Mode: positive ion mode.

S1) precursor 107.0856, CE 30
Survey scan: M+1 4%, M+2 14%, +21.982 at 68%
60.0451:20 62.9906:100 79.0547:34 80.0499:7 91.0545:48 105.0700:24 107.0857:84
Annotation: The ion is C8H11+. RT = 6.3 min

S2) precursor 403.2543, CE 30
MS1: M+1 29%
70.0656:21[C4H8N+] 72.0813:10[C4H10N+] 84.0812:24[C5H10N+] 86.0968:100[C5H12N+] 116.0706:10[C5H10NO2+] 129.1024:37[C6H13N2O+] 130.0861:17[C6H12NO2+] 147.1125:36[C6H15N2O2+] 211.1437:5[C11H19N2O2+ loss of C7H16N2O4] 239.1388:10[C12H19N2O3+ loss of C6H16N2O3] 260.1952:15 403.2525:17[C18H35N4O6+ (precursor)]
Annotation: C18H35N4O6+; most likely C18H34N4O6 as [M+H]+. No structure assigned. Class: Polypeptides. Estimated probability 0.87. RT = 6.3 min

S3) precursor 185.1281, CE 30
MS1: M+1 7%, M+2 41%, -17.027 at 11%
84.0450:6[C4H6NO+ loss of C5H11NO] 84.9600:20 98.0603:12[C5H8NO+ loss of C4H9NO] 100.0761:6[C5H10NO+ loss of C4H7NO] 116.9719:7 117.9798:12 125.1073:29[C7H13N2+ loss of C2H4O2] 126.0550:11[C6H8NO2+ loss of C3H9N] 126.0913:100[C7H12NO+ loss of C2H5NO] 132.9666:7 138.0548:6 140.0703:14[C7H10NO2+ loss of C2H7N] 143.1177:20[C7H15N2O+ loss of C2H2O] 143.9968:6 144.0653:14 149.0708:16 167.0811:16 185.1280:34[C9H17N2O2+ (precursor)]
Annotation: C9H17N2O2+; most likely C9H16N2O2 as [M+H]+. No structure assigned. Estimated probability 0.85. RT = 6.4 min.
Possible structures for C9H16N2O2 [M+H]+ (probability): N-[3-(2-oxopyrrolidin-1-yl)propyl]acetamide, CC(=O)NCCCN1CCCC1=O 0.44; other 0.56

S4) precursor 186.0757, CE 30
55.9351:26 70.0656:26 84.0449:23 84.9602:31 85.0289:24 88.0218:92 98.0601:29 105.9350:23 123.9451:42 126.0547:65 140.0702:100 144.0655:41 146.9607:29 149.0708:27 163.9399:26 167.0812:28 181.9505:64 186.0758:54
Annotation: The ion is C8H12NO4+. The spectrum may be mixed. RT = 6.5 min

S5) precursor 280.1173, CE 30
57.0706:32[C4H9+] 149.0231:100[C8H5O3+ loss of C6H13NO2] 150.0265:17 234.1121:13[C13H16NO3+ loss of CH2O2]
Annotation: C14H18NO5+; most likely C14H17NO5 as [M+H]+. No structure assigned. Estimated probability 0.76. The spectrum may be mixed. RT = 6.6 min

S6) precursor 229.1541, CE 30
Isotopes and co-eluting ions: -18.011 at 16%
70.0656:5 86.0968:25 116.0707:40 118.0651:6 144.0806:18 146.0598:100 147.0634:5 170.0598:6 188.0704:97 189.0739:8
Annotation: C11H21N2O3+; most likely C11H20N2O3 as [M+H]+. No structure assigned. Some main peaks are unassigned, so the spectrum may be mixed. RT = 6.7 min

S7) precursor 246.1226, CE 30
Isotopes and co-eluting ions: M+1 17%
146.0598:21[C9H8NO+ loss of C4H8N2O] 159.0914:4[C10H11N2+ loss of C3H5NO2] 188.0703:100[C11H10NO2+ loss of C2H6N2] 189.0737:7
Annotation: C13H16N3O2+; most likely C13H15N3O2 as [M+H]+. No structure assigned. Estimated probability 0.87. RT = 6.7 min.
Possible structures for C13H15N3O2 [M+H]+ (probability): C=C(N)NC(Cc1c[nH]c2ccccc12)C(=O)O (in silico) 0.14; other 0.86

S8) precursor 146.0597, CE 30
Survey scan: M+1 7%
71.0496:5 86.0968:5 99.0443:15 100.0759:7 118.0652:100[C8H8N+ loss of CO] 119.0686:5 128.0707:5 146.0598:67[C9H8NO+ (precursor)]
Annotation: The ion is C9H8NO+. A better scan would help confirm this. Estimated probability 0.96. RT = 6.7 min

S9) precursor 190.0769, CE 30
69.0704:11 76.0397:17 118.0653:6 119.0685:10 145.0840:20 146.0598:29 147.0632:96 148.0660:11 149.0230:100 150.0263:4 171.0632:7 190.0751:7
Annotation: Reads as siloxane background ion. Estimated probability 0.95. The spectrum may be mixed. RT = 6.7 min

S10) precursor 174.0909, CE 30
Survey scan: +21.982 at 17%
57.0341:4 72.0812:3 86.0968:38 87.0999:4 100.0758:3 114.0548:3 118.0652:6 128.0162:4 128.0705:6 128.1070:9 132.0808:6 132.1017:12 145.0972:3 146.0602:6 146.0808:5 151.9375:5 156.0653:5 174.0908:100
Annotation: Ion formula probably C11H12NO+. This spectrum alone may not be enough to confirm it. RT = 6.8 min

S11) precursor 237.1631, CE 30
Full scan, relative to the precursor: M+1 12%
91.0545:5[C7H7+ loss of C11H14] 107.0858:5[C8H11+ loss of C10H10] 131.0854:100[C10H11+ loss of C8H10] 167.9930:5 179.0704:7 192.1015:4 222.1403:7 237.1638:22[C18H21+ (precursor)]
Annotation: Ion formula probably C18H21+. This spectrum alone may not be enough to confirm it. Estimated probability 0.83. RT = 6.8 min.
Possible structures (probability): 1,1-bis(3,5-dimethylphenyl)ethanol, Cc1cc(C)cc(C(C)(O)c2cc(C)cc(C)c2)c1 as [M+H-H2O]+ 0.06; 4-[1-(3,4-dimethylphenyl)ethenyl]-1,2-dimethylbenzene, C=C(c1ccc(C)c(C)c1)c1ccc(C)c(C)c1 as [M+H]+ 0.04; 1-[1-(3,5-dimethylphenyl)ethenyl]-3,5-dimethylbenzene, C=C(c1cc(C)cc(C)c1)c1cc(C)cc(C)c1 as [M+H]+ 0.03; other 0.87

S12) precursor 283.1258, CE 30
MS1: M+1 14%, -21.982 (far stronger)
57.0706:19[C4H9+] 70.0658:10[C4H8N+] 71.0861:12[C5H11+] 81.0702:12[C6H9+] 83.0857:16[C6H11+] 95.0855:9[C7H11+ loss of C4H9N2NaO5] 97.1010:10[C7H13+ loss of C4H7N2NaO5] 98.0605:11[C5H8NO+ loss of C6H12NNaO4] 121.1005:12[C9H13+ loss of C2H7N2NaO5] 136.0625:9 150.0775:14 151.0287:15 152.0316:100[C5H7NNaO3+ loss of C6H13NO2] 154.0838:50[C6H13NNaO2+ loss of C5H7NO3] 170.0419:18[C5H9NNaO4+ loss of C6H11NO] 247.2397:8 265.1156:41[C11H18N2NaO4+ loss of H2O] 283.1253:45[C11H20N2NaO5+ (precursor)]
Annotation: [M+Na]+ of C11H20N2O5; a weak lead is gamma-Glutamylleucine, CC(C)CC(NC(=O)CCC(N)C(=O)O)C(=O)O or something close to it. Estimated probability 0.55. RT = 6.8 min.
Possible structures for C11H20N2O5 [M+Na]+ (probability): gamma-Glutamylleucine, CC(C)CC(NC(=O)CCC(N)C(=O)O)C(=O)O 0.15; 2-[[(4S)-4-amino-4-carboxybutanoyl]amino]hexanoic acid, CCCCC(NC(=O)CCC(N)C(=O)O)C(=O)O 0.05; gamma-Glu-Ile, CCC(C)C(NC(=O)CCC(N)C(=O)O)C(=O)O 0.03; other 0.77

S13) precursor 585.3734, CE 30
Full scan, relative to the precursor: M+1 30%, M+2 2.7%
84.0811:8[C5H10N+] 102.0915:100[C5H12NO+] 123.1167:14[C9H15+] 128.1068:4[C7H14NO+] 184.1694:5[C11H22NO+] 202.1071:17[C9H16NO4+] 284.1852:26[C15H26NO4+] 385.2691:21[C20H37N2O5+] 402.2119:8[C19H32NO8+ loss of C11H21NO] 585.3734:23[C30H53N2O9+ (precursor)]
Annotation: Ion formula probably C30H53N2O9+. Estimated probability 0.69. RT = 6.8 min.
Possible structures for C30H52N2O9 [M+H]+ (probability): CC1(C)CC(OC(=O)CCC(=O)OC2CC(C)(C)N(CCOC(=O)CCC(=O)O)C(C)(C)C2)CC(C)(C)N1CCO (in silico) 0.10; other 0.90

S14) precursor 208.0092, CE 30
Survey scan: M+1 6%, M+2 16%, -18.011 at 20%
84.9601:61 88.0219:42[C3H6NS+ loss of C3H4O3S] 100.0219:15[C4H6NS+ loss of C2H4O3S] 102.9703:20 120.0808:35 120.9810:12 125.9863:14 134.0269:100[C4H8NO2S+ loss of C2H2OS] 143.9966:35 146.0269:25[C5H8NO2S+ loss of CH2OS] 149.0596:27 151.0284:11 162.0073:10 166.0856:8 167.0564:9 174.0212:12[C6H8NO3S+ loss of H2S] 189.9988:49[C6H8NO2S2+ loss of H2O] 208.0095:19[C6H10NO3S2+ (precursor)]
Annotation: Ion formula probably C6H10NO3S2+. Estimated probability 0.61. RT = 6.8 min.
Possible structures for C6H9NO3S2 [M+H]+ (probability): O=C(CS)N1CC[S+](C(=O)[O-])C1 0.10; other 0.90

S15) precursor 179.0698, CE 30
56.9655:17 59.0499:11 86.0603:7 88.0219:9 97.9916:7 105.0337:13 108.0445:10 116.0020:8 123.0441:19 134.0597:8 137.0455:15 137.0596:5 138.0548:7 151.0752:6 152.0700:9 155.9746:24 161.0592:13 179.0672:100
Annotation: Neutral losses: H2O to 161.0592. By mass alone: 138.0548 C7H8NO2+, 123.0441 C7H7O2+, 108.0445 C6H6NO+, 86.0603 C4H8NO+. No formula scored well. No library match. The spectrum may be mixed. RT = 6.9 min

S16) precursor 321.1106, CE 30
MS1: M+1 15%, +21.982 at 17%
70.0658:6[C4H8N+] 72.0811:4[C4H10N+] 84.0449:5[C4H6NO+] 98.0602:13[C5H8NO+] 102.0554:10[C4H8NO2+] 104.0531:22[C4H10NS+] 130.0495:17[C5H8NO3+ loss of C7H13NO3S] 146.0630:33[C6H12NOS+ loss of C6H9NO5] 148.0600:39[C5H10NO4+ loss of C7H11NO2S] 148.0966:100[C6H14NO3+ loss of C6H7NO3S] 149.1003:5
Annotation: Ion formula probably C12H21N2O6S+. Estimated probability 0.60. RT = 6.9 min.
Possible structures for C12H20N2O6S [M+H]+ (probability): CSCCC(NC(C)=O)C(=O)NC(CCC(=O)O)C(=O)O (in silico) 0.17; other 0.83

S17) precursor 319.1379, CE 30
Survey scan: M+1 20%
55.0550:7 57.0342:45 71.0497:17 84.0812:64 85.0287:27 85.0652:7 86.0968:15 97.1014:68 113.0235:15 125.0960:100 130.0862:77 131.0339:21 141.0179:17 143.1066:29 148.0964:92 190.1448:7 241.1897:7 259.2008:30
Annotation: Neutral losses: C6H8O6 to 143.1066. By mass alone: 148.0964 C6H14NO3+, 143.1066 C8H15O2+, 130.0862 C6H12NO2+, 125.0960 C8H13O+, 113.0235 C5H5O3+, 97.1014 C7H13+, 86.0968 C5H12N+, 85.0652 C5H9O+, 85.0287 C4H5O2+, 84.0812 C5H10N+, 71.0497 C4H7O+, 57.0342 C3H5O+. Possible markers: 84.0812 (lysine or pipecolate immonium). No formula scored well. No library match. RT = 6.9 min

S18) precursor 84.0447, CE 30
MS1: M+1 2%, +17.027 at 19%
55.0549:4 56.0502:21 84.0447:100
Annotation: Neutral losses: CO to 56.0502. By mass alone: 56.0502 C3H6N+. Candidate ion formulas, none certain: C4H6NO+ (60% of fragment height). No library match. RT = 7.0 min

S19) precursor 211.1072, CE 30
69.0704:6[C5H9+ loss of C5H6N2O3] 70.0657:17[C4H8N+ loss of C6H7NO3] 86.0968:39[C5H12N+ loss of C5H3NO3] 95.0856:3[C7H11+ loss of C3H4N2O3] 96.0447:4[C5H6NO+ loss of C5H9NO2] 98.0602:8[C5H8NO+ loss of C5H7NO2] 109.1012:4[C8H13+ loss of C2H2N2O3] 128.9505:12 146.9610:21 164.1064:8 165.1014:3 166.0858:3[C9H12NO2+ loss of CH3NO] 169.0966:3[C8H13N2O2+ loss of C2H2O] 169.9769:4 183.1486:8 193.0966:13[C10H13N2O2+ loss of H2O] 194.0806:7[C10H12NO3+ loss of NH3] 211.1072:100[C10H15N2O3+ (precursor)]
Annotation: C10H15N2O3+; most likely C10H14N2O3 as [M+H]+. No structure assigned. Estimated probability 0.73. The spectrum may be mixed. RT = 7.1 min

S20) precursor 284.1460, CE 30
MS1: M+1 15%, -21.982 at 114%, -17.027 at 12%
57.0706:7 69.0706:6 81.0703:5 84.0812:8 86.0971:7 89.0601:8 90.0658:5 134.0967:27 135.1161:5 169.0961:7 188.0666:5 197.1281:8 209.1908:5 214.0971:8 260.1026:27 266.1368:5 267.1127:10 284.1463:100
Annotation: Neutral losses: H2O to 266.1368. By mass alone: 134.0967 C9H12N+, 89.0601 C4H9O2+, 86.0971 C5H12N+, 84.0812 C5H10N+, 81.0703 C6H9+, 57.0706 C4H9+. Possible markers: 89.0601 (polyethylene glycol unit), 86.0971 (leucine or isoleucine immonium), 84.0812 (lysine or pipecolate immonium). No formula scored well. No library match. RT = 7.1 min

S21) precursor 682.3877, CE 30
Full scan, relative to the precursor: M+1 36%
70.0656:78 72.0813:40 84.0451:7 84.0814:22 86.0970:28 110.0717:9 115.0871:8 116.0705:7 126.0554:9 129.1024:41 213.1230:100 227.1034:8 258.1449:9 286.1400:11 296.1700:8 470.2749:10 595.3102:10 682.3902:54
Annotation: By mass alone: 129.1024 C6H13N2O+, 126.0554 C6H8NO2+, 116.0705 C5H10NO2+, 115.0871 C5H11N2O+, 110.0717 C5H8N3+, 86.0970 C5H12N+, 84.0814 C5H10N+, 84.0451 C4H6NO+, 72.0813 C4H10N+, 70.0656 C4H8N+. Possible markers: 86.0970 (leucine or isoleucine immonium), 84.0814 (lysine or pipecolate immonium), 70.0656 (proline immonium). No formula scored well. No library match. RT = 7.1 min

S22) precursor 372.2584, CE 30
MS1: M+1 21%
70.0657:6 86.0970:5 89.0600:100[C4H9O2+] 133.0858:75[C6H13O3+] 177.1125:15[C8H17O4+ loss of C8H21NO4]
Annotation: C16H38NO8+; most likely C16H34O8 as [M+NH4]+. No structure assigned. Estimated probability 0.84. RT = 7.2 min.
Possible structures for C16H34O8 [M+NH4]+ (probability): CCOCCOCCOCCOCCOCCOCCOCCO 0.30; CCC(O)COCCOCCOCCOCCOCCOCCO 0.05; other 0.65

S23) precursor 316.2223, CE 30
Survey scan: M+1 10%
60.0814:80[C3H10N+] 76.0299:8 84.0813:9[C5H10N+] 85.0290:8[C4H5O2+] 86.0969:46[C5H12N+] 98.0605:61[C5H8NO+] 102.0914:62[C5H12NO+] 123.1164:14[C9H15+ loss of C6H15N3O4] 132.1017:33[C6H14NO2+ loss of C9H16N2O2] 167.1181:42[C9H15N2O+ loss of C6H15NO3] 197.1284:32[C10H17N2O2+ loss of C5H13NO2] 211.1439:11[C11H19N2O2+ loss of C4H11NO2] 213.1223:87 215.8803:9 216.1232:12[C10H18NO4+ loss of C5H12N2] 246.1334:11 257.1490:74[C12H21N2O4+ loss of C3H9N] 316.2228:100[C15H30N3O4+ (precursor)]
Annotation: Ion formula probably C15H30N3O4+. Estimated probability 0.73. RT = 7.2 min

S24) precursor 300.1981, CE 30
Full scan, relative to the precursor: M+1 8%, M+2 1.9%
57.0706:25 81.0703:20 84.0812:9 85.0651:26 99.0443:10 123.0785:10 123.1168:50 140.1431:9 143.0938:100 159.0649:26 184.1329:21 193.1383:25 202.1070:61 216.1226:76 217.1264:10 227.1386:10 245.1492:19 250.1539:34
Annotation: By mass alone: 140.1431 C9H18N+, 123.1168 C9H15+, 99.0443 C5H7O2+, 85.0651 C5H9O+, 84.0812 C5H10N+, 81.0703 C6H9+, 57.0706 C4H9+. No formula scored well. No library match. RT = 7.3 min

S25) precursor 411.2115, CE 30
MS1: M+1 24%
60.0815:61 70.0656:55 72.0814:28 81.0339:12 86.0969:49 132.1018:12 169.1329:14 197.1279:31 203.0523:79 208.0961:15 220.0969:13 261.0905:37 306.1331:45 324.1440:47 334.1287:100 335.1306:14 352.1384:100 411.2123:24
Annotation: Neutral losses: C3H9N to 352.1384. By mass alone: 132.1018 C6H14NO2+, 86.0969 C5H12N+, 81.0339 C5H5O+, 72.0814 C4H10N+, 70.0656 C4H8N+. Possible markers: 86.0969 (leucine or isoleucine immonium), 70.0656 (proline immonium). No formula scored well. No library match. RT = 7.4 min

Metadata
Sample origin: Mus musculus
MS platform: Thermo Q Exactive Orbitrap
Sample: material: kidney; method: positive mode; strain: C57BL/6; time: day 21 after surgery; treatment: unilateral ischemia-reperfusion (UIR); chromatography: Reversed phase; ACQUITY UPLC® HSS T3 column
Dataset: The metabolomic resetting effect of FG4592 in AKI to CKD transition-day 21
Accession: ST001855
